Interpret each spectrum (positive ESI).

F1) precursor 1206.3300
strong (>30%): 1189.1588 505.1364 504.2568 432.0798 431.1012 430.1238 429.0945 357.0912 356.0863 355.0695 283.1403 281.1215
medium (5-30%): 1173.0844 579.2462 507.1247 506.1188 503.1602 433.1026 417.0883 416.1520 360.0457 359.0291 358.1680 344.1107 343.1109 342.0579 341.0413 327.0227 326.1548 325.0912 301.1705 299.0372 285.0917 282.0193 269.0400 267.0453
Reads as siloxane background ion. This scan alone may not settle the call. (p = 0.93). tR 1551 s.

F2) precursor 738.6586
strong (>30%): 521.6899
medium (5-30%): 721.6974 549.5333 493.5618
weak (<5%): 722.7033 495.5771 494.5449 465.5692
Composition C45H88NO6+; not identified further. This scan alone may not settle the call. Some main peaks are unassigned, so the spectrum may be mixed. tR 1558 s.

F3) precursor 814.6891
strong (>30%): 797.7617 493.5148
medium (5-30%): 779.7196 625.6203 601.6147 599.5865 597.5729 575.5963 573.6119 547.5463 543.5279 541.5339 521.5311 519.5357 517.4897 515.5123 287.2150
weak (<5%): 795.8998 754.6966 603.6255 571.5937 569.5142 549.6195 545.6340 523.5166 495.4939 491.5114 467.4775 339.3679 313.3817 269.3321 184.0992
Ion formula probably C51H92NO6+. This scan alone may not settle the call. tR 1559 s.

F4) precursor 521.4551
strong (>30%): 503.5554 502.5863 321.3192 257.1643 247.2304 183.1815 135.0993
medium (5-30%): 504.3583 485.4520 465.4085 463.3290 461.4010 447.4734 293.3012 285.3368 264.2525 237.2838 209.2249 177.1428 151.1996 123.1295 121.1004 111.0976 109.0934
Composition C33H61O4+; not identified further. This scan alone may not settle the call. tR 1563 s.

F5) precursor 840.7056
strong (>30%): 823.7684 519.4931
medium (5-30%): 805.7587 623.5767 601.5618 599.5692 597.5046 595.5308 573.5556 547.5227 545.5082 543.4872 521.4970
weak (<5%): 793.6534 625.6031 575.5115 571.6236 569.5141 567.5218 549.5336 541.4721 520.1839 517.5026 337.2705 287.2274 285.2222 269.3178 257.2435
Ion formula probably C53H94NO6+. tR 1565 s.

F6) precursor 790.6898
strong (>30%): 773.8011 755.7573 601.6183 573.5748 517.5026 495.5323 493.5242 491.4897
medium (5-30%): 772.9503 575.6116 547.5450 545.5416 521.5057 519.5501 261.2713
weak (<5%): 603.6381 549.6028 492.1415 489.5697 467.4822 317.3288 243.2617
Ion formula probably C49H92NO6+. This scan alone may not settle the call. tR 1575 s.

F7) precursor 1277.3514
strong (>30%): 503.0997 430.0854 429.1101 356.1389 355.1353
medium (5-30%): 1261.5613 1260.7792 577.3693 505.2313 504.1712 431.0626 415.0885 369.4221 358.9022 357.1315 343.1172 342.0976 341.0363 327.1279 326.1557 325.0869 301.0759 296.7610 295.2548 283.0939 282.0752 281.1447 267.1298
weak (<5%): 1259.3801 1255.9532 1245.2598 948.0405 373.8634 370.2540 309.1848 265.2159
Reads as siloxane background ion. This scan alone may not settle the call. (p = 0.93). tR 1578 s.

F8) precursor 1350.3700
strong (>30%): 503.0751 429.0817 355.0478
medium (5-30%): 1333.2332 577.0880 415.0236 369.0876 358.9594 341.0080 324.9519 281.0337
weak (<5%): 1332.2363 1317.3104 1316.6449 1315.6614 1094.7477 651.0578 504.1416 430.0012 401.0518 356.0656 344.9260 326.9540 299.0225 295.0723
Reads as siloxane background ion. This scan alone may not settle the call. (p = 0.93). tR 1586 s.

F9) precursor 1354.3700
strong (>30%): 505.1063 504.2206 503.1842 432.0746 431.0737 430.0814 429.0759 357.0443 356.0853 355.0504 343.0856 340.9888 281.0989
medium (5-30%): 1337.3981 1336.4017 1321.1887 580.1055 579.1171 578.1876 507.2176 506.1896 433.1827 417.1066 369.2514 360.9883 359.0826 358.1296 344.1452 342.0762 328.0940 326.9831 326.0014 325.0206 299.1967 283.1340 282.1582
Reads as siloxane background ion. This scan alone may not settle the call. (p = 0.93). tR 1587 s.

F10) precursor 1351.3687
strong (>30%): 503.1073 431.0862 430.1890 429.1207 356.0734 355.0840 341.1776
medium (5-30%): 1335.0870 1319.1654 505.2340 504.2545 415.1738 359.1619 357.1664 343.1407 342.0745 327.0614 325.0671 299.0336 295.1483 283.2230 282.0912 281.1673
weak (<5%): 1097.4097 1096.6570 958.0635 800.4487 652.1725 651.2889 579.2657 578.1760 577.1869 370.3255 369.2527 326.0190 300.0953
Reads as siloxane background ion. This scan alone may not settle the call. (p = 0.93). tR 1594 s.

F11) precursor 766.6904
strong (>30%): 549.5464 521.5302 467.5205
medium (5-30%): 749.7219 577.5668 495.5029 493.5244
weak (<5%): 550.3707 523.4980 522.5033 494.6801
Composition C47H92NO6+; not identified further. Likely class: Glycerolipids. This scan alone may not settle the call. (p = 0.97). tR 1596 s.
Assigned peaks: 521.5302 C35H69O2+

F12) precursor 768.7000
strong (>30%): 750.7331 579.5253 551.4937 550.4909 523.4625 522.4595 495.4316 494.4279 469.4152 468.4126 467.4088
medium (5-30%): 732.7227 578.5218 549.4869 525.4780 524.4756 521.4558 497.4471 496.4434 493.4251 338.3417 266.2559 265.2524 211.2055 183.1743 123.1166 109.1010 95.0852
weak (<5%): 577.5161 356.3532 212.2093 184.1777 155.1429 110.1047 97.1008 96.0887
Ion formula probably C47H92NO6+. The selected precursor is its M+2 isotope peak. tR 1599 s.

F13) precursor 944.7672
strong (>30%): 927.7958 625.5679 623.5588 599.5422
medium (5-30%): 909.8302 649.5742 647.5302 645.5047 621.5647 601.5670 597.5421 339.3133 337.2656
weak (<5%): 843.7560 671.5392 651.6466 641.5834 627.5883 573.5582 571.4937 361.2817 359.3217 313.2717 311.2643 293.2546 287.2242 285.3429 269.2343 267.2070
Ion formula probably C61H102NO6+. This scan alone may not settle the call. (p = 0.84). tR 1601 s.
Assigned peaks: 649.5742 C41H77O5+; 645.5047 C40H69O6+; 625.5679 C46H73+; 623.5588 C39H75O5+; 601.5670 C44H73+; 599.5422 C43H69N+•; 597.5421 C37H73O5+

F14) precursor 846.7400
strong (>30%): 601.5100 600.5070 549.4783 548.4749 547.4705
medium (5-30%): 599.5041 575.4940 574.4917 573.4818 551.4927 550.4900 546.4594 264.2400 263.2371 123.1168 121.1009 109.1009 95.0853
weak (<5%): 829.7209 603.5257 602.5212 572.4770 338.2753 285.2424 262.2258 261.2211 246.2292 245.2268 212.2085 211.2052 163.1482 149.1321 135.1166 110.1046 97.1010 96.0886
Ion formula probably C53H98NO6+. The selected precursor is its M+2 isotope peak. tR 1609 s.

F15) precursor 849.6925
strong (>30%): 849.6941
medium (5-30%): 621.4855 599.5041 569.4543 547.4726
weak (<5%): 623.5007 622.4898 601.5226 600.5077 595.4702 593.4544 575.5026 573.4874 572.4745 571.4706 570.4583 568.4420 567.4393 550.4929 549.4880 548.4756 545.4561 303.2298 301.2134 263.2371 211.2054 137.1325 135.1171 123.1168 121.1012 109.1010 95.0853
Ion formula probably C53H94NaO6+. tR 1611 s.
Assigned peaks: 849.6941 C53H94NaO6+ (precursor); 621.4855 C39H66NaO4+; 599.5041 C39H67O4+; 593.4544 C37H62NaO4+; 549.4880 C35H65O4+; 547.4726 C35H63O4+; 301.2134 C18H30NaO2+; 263.2371 C18H31O+; 211.2054 C14H27O+; 137.1325 C10H17+; 135.1171 C10H15+; 123.1168 C9H15+; 121.1012 C9H13+; 109.1010 C8H13+; 95.0853 C7H11+

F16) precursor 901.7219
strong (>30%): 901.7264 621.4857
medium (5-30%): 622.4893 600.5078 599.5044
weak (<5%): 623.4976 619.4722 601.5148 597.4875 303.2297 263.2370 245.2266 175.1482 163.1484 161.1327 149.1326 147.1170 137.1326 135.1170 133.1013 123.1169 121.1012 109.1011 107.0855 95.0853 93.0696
Ion formula probably C57H98NaO6+. tR 1613 s.
Assigned peaks: 901.7264 C57H98NaO6+ (precursor); 623.4976 C39H68NaO4+; 599.5044 C39H67O4+; 263.2370 C18H31O+; 109.1011 C8H13+; 95.0853 C7H11+

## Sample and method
Acquired on: LTQ Velos ETD
Run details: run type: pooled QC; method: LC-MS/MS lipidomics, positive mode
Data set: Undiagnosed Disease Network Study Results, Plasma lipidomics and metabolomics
